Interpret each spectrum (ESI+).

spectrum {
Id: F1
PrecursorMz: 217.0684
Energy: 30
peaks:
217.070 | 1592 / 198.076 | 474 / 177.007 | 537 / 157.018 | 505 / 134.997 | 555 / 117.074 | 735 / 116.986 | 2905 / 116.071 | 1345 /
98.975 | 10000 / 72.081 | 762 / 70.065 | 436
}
Ion formula probably C7H14NaO6+. This ion alone may not settle the call. Much of the strong signal is not assigned to this ion. The spectrum may be mixed. RT 45 s.

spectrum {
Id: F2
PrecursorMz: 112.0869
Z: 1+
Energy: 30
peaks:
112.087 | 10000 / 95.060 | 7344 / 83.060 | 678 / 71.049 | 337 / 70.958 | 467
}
Losses from the precursor: NH3 to 95.060. Ion formula probably C5H10N3+. This spectrum alone may not be enough to confirm it. Confidence 0.81. RT 45 s.
Chance of each structure for C5H9N3 [M+H]+: 0.35 Histamine, NCCc1c[nH]cn1 | 0.65 none of these

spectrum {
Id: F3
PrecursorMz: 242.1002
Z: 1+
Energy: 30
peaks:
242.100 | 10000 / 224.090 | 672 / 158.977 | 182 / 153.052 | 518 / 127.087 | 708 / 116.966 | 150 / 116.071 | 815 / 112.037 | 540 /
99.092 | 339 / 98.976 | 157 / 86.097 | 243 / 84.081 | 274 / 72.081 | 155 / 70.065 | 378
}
Losses from the precursor: H2O to 224.090. Likely pantothenic acid, CC(C)(CO)C(O)C(=O)NCCC(=O)O (C9H17NO5, [M+Na]+). This ion alone may not settle the call. Confidence 0.88. RT 43 s.

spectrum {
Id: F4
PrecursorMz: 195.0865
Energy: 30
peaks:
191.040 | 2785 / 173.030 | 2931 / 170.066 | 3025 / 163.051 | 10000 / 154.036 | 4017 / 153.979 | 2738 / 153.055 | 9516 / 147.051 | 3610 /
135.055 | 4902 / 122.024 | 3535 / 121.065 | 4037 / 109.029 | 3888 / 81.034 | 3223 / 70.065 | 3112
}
Small ions: 70.065 C4H8N+. Commonly read as 70.065 (proline immonium), though other structures fit. No formula scored well. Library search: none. RT 44 s.

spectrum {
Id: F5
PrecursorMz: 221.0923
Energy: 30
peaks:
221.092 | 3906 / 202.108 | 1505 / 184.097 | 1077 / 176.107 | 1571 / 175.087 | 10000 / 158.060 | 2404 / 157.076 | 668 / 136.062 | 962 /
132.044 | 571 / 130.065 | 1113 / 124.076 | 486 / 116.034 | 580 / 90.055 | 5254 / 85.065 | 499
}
Losses from the precursor: CH2O2 to 175.087. [M+H]+ of C11H12N2O3; best candidate, uncertain: Oxindolylalanine, NC(CC1C(=O)Nc2ccccc21)C(=O)O. Confidence 0.55. RT 43 s.
Chance of each structure for C11H12N2O3 [M+H]+: 0.55 Oxindolylalanine, NC(CC1C(=O)Nc2ccccc21)C(=O)O | 0.04 2-(3-amino-2-oxo-3,4-dihydro-1H-quinolin-4-yl)acetic acid, NC1C(=O)Nc2ccccc2C1CC(=O)O | 0.04 2-amino-3-(3-hydroxyindol-3-yl)propanoic acid, NC(CC1(O)C=Nc2ccccc21)C(=O)O | 0.04 O=C(O)C1CC2(O)c3ccccc3NC2N1 | 0.33 none of these

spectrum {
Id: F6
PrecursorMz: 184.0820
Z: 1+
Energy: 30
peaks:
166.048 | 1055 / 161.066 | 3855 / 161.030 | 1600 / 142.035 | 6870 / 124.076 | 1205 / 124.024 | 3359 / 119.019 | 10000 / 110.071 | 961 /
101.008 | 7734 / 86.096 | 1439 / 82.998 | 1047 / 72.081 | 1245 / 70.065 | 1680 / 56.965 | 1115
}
Losses from the precursor: C3H6 to 142.035. Small ions: 110.071 C5H8N3+. No formula scored well. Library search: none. RT 43 s.

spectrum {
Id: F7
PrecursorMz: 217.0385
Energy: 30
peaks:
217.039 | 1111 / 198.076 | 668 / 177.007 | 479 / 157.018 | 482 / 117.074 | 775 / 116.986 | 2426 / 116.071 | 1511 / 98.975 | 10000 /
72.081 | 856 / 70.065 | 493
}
Likely calcium adduct ion: CaC7H13O5+. Confidence 0.50. The spectrum may be mixed. RT 44 s.

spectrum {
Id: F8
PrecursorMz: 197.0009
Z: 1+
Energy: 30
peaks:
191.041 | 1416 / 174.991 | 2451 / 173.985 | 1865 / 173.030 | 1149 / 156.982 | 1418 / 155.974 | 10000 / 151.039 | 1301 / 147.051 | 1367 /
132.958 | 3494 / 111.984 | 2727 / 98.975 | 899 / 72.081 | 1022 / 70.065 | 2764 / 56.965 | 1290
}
Likely metal adduct ion. Confidence 0.52. RT 44 s.

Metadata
Species: Medicago sativa (alfalfa silage)
Acquired on: Thermo Orbitrap Exploris 120
Run details: material: alfalfa silage; method: positive mode; treatment: Lactiplantibacillus plantarum BX62 inoculation; sample source: BX62 Silage; factor: BX62 inoculation; chromatography: Reversed phase; Phenomenex Kinetex HILIC (50 x 2.1 mm, 2.6 μm)
Title: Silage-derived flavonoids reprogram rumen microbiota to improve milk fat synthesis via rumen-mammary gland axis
